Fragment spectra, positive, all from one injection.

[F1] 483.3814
ion at 95.0858, 5 C7H11+ / ion at 97.0649, 11 C6H9O+ / ion at 109.0995, 5 C8H13+ / ion at 119.0849, 5 C9H11+ / ion at 121.0978, 6 / ion at 123.1147, 8 / ion at 135.1158, 9 / ion at 137.1334, 16 / ion at 145.1000, 3 C11H13+ / ion at 147.1161, 6 / ion at 149.1336, 3 / ion at 161.1309, 5 / ion at 163.1467, 5 C12H19+ / ion at 175.1490, 5 / ion at 187.1504, 5 / ion at 189.1644, 19 / ion at 191.1785, 51 C14H23+ / ion at 192.1788, 5 / ion at 201.1634, 7 / ion at 203.1800, 9 / ion at 215.1832, 7 / ion at 217.1945, 4 C16H25+ / ion at 233.1846, 7 / ion at 297.2560, 5 C22H33+ / ion at 327.3030, 43 C24H39+ / ion at 327.3465, 5 / ion at 328.3043, 6 / ion at 387.3237, 3 C26H43O2+ / ion at 405.3496, 4 C30H45+ / ion at 423.3626, 15 / ion at 424.3669, 3 / ion at 441.3752, 10 / ion at 442.3704, 4 / ion at 442.3963, 4 / ion at 465.3707, 3 C32H49O2+ / ion at 483.3796, 100 C32H51O3+ precursor
-> Ion C32H51O3+, likely [M+H]+ of C32H50O3; structure open. Observed at 11.9 min.

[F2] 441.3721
ion at 95.0856, 5 C7H11+ / ion at 107.0840, 3 C8H11+ / ion at 109.1022, 8 / ion at 119.0867, 3 / ion at 121.1024, 7 / ion at 123.1172, 5 / ion at 125.0958, 6 C8H13O+ / ion at 133.1004, 6 / ion at 135.1145, 6 / ion at 137.1311, 4 C10H17+ / ion at 147.1171, 4 / ion at 149.1327, 5 / ion at 159.1161, 4 C12H15+ / ion at 161.1331, 8 / ion at 163.1460, 4 C12H19+ / ion at 175.1477, 8 C13H19+ / ion at 177.1615, 4 C13H21+ / ion at 187.1463, 10 C14H19+ / ion at 189.1620, 7 C14H21+ / ion at 191.1796, 22 / ion at 201.1629, 15 C15H21+ / ion at 203.1796, 9 / ion at 205.1564, 4 C14H21O+ / ion at 207.1741, 4 / ion at 215.1804, 10 / ion at 217.1939, 7 C16H25+ / ion at 219.1755, 6 / ion at 221.1883, 3 C15H25O+ / ion at 233.1893, 8 C16H25O+ / ion at 389.3135, 3 / ion at 405.3490, 5 C30H45+ / ion at 407.3312, 3 / ion at 423.3610, 34 C30H47O+ / ion at 424.3670, 8 / ion at 425.3784, 4 / ion at 441.3712, 100 C30H49O2+ precursor
-> [M+H]+ of C30H48O2; a weak lead is Soyaspongenol C, CC1(C)C=CC2(C)CCC3(C)C(=CCC4C5(C)CCC(O)C(C)(CO)C5CCC43C)C2C1 or something close to it. Likely class: Prenol lipids. Observed at 12.0 min.
Ranked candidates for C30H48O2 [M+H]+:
  Soyaspongenol C, CC1(C)C=CC2(C)CCC3(C)C(=CCC4C5(C)CCC(O)C(C)(CO)C5CCC43C)C2C1, p=0.13
  CC1(C)CCC23CCC4(C)C(CCC5C6(C)CC(=O)CC(C)(C)C6CCC54C)C2C1OC3, p=0.11
  allobetulone, CC1(C)CCC23CCC4(C)C(CCC5C6(C)CCC(=O)C(C)(C)C6CCC54C)C2C1OC3, p=0.08
  other, p=0.68

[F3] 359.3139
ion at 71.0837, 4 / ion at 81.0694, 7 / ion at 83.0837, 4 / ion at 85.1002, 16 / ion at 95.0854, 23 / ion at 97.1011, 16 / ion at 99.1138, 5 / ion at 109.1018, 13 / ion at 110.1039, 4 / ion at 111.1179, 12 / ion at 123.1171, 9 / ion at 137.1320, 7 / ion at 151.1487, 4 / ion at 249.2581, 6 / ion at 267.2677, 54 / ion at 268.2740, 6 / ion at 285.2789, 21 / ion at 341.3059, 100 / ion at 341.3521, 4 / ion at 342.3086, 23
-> Fragments with one fitting formula: 137.1320 C10H17+, 97.1011 C7H13+, 95.0854 C7H11+, 85.1002 C6H13+, 81.0694 C6H9+. Observed at 12.0 min.

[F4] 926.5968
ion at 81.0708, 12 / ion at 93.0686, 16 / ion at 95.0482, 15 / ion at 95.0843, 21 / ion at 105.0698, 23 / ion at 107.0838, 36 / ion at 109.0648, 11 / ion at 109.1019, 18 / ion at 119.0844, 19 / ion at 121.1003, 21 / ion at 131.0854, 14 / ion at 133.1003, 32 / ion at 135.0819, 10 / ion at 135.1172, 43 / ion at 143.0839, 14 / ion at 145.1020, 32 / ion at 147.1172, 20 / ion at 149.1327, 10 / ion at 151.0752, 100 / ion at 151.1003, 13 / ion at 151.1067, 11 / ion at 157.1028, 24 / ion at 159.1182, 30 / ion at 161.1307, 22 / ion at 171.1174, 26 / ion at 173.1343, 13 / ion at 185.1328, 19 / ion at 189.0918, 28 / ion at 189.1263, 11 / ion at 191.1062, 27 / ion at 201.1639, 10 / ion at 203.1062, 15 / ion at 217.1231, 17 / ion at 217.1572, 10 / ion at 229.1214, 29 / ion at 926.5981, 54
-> Fragments with one fitting formula: 151.1067 C5H15N2O3+, 143.0839 C11H11+, 131.0854 C10H11+, 119.0844 C9H11+, 109.0648 C7H9O+, 105.0698 C8H9+, 95.0843 C7H11+, 93.0686 C7H9+. Observed at 12.0 min.

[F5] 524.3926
ion at 109.1008, 9 C8H13+ / ion at 155.1064, 9 C9H15O2+ / ion at 173.1157, 7 C9H17O3+ / ion at 227.1282, 5 / ion at 229.1427, 100 C12H21O4+ / ion at 230.1467, 9 / ion at 243.2139, 4 / ion at 261.2221, 13 / ion at 335.2554, 80 C21H35O3+ / ion at 336.2606, 10 / ion at 489.3545, 54 C30H49O5+ / ion at 490.3569, 9 / ion at 507.3644, 7 C30H51O6+ / ion at 524.3888, 6 C30H54NO6+ precursor
-> Best ion formula, uncertain: C30H54NO6+. Observed at 12.0 min.

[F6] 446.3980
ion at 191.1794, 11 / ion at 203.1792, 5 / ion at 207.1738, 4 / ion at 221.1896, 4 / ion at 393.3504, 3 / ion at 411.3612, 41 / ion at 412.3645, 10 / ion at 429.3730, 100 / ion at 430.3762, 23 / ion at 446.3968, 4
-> Best ion formula, uncertain: C29H52NO2+. Another ion of the same compound would help confirm this. Observed at 12.0 min.

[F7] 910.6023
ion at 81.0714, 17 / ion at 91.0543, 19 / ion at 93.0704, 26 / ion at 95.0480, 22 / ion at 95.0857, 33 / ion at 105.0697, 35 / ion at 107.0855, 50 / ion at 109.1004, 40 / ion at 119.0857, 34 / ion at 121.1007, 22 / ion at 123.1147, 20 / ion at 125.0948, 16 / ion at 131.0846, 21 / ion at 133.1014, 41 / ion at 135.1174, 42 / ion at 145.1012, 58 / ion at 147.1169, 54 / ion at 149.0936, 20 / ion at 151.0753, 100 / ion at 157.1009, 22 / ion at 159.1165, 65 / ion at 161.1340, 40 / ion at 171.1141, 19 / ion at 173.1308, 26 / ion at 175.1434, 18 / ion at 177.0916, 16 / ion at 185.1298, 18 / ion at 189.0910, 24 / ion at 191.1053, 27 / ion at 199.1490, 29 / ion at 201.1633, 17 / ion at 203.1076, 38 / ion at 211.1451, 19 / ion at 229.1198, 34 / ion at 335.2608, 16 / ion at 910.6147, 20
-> Fragments with one fitting formula: 173.1308 C13H17+, 159.1165 C12H15+, 131.0846 C10H11+, 109.1004 C8H13+, 107.0855 C8H11+, 105.0697 C8H9+, 95.0857 C7H11+, 91.0543 C7H7+. Commonly read as 91.0543 (benzyl or tropylium), though other structures fit. Observed at 12.0 min.

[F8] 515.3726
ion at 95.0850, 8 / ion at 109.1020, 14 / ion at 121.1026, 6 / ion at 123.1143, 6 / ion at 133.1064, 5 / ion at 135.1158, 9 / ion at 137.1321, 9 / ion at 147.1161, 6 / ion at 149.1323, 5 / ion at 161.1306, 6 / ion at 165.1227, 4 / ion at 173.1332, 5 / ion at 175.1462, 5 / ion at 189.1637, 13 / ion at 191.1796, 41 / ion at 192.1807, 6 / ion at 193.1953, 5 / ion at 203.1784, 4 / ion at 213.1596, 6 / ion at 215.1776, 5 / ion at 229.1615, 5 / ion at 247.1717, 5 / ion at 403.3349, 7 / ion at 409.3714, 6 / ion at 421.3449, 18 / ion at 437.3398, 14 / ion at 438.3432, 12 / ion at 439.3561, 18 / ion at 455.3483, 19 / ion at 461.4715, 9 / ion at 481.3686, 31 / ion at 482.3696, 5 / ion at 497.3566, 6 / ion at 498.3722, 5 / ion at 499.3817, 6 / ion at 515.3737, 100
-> Precursor loses C2H4O2 to 455.3483. Fragments with one fitting formula: 137.1321 C10H17+, 95.0850 C7H11+. Observed at 12.0 min.

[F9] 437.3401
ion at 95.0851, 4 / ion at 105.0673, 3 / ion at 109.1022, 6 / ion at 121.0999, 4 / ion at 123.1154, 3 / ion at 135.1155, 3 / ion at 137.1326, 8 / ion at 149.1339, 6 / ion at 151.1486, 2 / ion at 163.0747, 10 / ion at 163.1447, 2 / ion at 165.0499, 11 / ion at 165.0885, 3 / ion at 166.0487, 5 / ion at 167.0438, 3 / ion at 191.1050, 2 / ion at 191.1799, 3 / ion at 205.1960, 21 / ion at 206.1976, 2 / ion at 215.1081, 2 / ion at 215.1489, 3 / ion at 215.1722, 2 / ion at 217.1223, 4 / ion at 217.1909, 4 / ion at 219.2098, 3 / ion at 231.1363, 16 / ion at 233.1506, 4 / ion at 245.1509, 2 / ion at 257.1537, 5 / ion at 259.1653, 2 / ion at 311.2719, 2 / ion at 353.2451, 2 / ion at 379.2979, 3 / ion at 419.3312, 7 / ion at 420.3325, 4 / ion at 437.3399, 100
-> Composition C30H45O2+; not identified further. This scan alone may not settle the call. Observed at 12.0 min.

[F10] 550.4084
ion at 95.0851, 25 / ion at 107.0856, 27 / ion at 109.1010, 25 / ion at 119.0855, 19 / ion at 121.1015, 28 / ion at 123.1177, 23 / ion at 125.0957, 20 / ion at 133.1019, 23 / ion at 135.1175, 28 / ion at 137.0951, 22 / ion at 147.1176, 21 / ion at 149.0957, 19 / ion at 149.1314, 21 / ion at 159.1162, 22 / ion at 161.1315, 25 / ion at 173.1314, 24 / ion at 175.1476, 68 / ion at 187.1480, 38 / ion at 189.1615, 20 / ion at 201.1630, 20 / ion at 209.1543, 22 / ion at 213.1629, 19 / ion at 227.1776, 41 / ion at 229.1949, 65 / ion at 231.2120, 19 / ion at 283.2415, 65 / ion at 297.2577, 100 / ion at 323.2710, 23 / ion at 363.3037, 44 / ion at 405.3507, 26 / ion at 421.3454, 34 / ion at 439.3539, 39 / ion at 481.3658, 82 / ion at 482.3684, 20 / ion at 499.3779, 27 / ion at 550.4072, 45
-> Best ion formula, uncertain: C32H56NO6+. Another ion of the same compound would help confirm this. Observed at 12.0 min.

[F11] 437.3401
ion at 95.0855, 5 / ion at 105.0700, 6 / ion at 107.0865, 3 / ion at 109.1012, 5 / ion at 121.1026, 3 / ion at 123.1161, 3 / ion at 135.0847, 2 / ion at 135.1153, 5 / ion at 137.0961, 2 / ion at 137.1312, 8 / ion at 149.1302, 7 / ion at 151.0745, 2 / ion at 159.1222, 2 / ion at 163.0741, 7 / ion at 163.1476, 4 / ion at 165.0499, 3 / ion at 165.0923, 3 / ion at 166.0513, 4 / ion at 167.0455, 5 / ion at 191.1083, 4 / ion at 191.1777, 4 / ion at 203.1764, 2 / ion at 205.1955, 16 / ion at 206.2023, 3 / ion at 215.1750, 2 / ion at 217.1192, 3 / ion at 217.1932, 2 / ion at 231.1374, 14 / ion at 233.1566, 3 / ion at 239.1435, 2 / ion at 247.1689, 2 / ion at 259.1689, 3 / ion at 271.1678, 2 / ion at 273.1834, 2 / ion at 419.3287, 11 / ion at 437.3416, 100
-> Precursor loses H2O to 419.3287. Fragments with one fitting formula: 163.1476 C12H19+, 159.1222 C6H15N4O+, 137.1312 C10H17+, 123.1161 C9H15+, 109.1012 C8H13+, 105.0700 C8H9+, 95.0855 C7H11+. Observed at 12.1 min.

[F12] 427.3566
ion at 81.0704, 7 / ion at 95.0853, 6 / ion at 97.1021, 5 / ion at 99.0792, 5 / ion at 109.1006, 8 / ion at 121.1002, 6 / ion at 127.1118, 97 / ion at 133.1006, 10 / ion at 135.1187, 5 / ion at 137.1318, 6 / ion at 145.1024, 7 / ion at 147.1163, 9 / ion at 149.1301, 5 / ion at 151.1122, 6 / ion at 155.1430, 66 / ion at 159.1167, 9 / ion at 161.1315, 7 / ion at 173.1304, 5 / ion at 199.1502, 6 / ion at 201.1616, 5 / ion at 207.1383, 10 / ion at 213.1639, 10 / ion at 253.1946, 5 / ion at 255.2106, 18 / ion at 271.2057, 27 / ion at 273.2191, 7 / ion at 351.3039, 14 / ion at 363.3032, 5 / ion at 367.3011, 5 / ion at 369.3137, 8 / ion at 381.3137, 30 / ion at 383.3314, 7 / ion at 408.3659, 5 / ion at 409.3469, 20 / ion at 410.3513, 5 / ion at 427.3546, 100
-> Best ion formula, uncertain: C29H47O2+. This scan alone may not settle the call. Observed at 12.1 min.

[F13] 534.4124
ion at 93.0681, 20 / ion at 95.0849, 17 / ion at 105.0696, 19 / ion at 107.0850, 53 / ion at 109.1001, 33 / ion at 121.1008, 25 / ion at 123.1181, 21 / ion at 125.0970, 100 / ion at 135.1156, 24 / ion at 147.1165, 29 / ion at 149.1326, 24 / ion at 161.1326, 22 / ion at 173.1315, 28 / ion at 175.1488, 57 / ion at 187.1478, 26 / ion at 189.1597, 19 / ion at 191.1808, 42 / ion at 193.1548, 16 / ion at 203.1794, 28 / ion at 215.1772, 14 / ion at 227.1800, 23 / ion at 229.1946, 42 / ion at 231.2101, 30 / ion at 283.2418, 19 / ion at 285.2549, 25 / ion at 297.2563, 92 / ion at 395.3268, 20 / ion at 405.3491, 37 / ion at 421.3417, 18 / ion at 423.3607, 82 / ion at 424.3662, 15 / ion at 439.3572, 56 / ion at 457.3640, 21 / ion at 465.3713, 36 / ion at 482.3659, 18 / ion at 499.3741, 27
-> Best ion formula, uncertain: C32H56NO5+. This scan alone may not settle the call. Observed at 12.1 min.

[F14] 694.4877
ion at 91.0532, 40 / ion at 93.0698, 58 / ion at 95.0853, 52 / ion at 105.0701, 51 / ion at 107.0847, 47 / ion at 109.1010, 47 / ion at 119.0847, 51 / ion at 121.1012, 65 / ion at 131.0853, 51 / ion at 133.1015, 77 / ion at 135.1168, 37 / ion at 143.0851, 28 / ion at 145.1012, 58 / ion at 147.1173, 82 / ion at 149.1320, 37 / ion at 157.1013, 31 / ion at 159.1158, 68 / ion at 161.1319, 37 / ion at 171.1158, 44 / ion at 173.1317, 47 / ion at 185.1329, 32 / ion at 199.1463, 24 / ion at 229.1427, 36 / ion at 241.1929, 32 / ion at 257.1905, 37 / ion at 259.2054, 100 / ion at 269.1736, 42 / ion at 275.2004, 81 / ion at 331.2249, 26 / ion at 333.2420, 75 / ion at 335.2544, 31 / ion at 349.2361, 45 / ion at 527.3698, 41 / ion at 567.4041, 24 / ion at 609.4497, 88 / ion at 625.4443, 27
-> Fragments with one fitting formula: 173.1317 C13H17+, 171.1158 C13H15+, 159.1158 C12H15+, 143.0851 C11H11+, 131.0853 C10H11+, 119.0847 C9H11+, 109.1010 C8H13+, 107.0847 C8H11+, 95.0853 C7H11+, 93.0698 C7H9+, 91.0532 C7H7+. Commonly read as 91.0532 (benzyl or tropylium), though other structures fit. Observed at 12.1 min.

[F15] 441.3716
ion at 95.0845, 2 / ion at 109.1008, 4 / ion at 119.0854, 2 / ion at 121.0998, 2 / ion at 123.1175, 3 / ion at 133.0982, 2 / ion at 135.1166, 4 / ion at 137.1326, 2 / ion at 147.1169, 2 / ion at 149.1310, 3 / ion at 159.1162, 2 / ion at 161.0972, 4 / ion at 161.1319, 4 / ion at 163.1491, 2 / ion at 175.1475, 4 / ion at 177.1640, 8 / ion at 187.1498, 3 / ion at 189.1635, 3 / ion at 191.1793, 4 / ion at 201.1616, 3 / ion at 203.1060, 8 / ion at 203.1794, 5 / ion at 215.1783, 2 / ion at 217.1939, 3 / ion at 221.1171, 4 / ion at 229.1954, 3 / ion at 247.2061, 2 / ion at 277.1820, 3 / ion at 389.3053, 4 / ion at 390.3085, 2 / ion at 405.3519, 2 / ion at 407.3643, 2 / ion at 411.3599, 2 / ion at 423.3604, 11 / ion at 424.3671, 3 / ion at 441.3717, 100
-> Composition C30H49O2+; not identified further. Observed at 12.1 min.

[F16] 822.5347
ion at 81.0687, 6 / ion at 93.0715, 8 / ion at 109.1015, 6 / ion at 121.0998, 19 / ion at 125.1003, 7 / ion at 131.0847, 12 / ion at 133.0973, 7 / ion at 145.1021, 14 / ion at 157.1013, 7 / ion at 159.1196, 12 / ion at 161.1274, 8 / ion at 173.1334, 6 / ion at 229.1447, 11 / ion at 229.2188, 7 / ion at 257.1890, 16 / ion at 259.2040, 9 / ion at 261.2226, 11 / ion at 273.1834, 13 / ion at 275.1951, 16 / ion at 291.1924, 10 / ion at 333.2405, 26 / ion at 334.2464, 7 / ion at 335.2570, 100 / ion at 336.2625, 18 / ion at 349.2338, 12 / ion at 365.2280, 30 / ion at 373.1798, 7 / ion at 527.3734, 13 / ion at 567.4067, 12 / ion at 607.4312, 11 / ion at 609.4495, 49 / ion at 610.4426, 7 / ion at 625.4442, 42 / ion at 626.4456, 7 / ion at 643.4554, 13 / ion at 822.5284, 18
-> Fragments with one fitting formula: 131.0847 C10H11+, 81.0687 C6H9+. Observed at 12.1 min.

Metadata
Species: Euphorbia lagascae
Mass spectrometer: maXis
Extract: ethyl acetate then acetonitrile
Method: LC-MS/MS reverse phase C18, ESI positive, qTOF maXis II
Material: whole plant, pooled specimens
Setting: botanical garden greenhouse
Project: Metabolomic profiles of 43 Euphorbia species
Tags: Euphorbia, LC-MS
MassIVE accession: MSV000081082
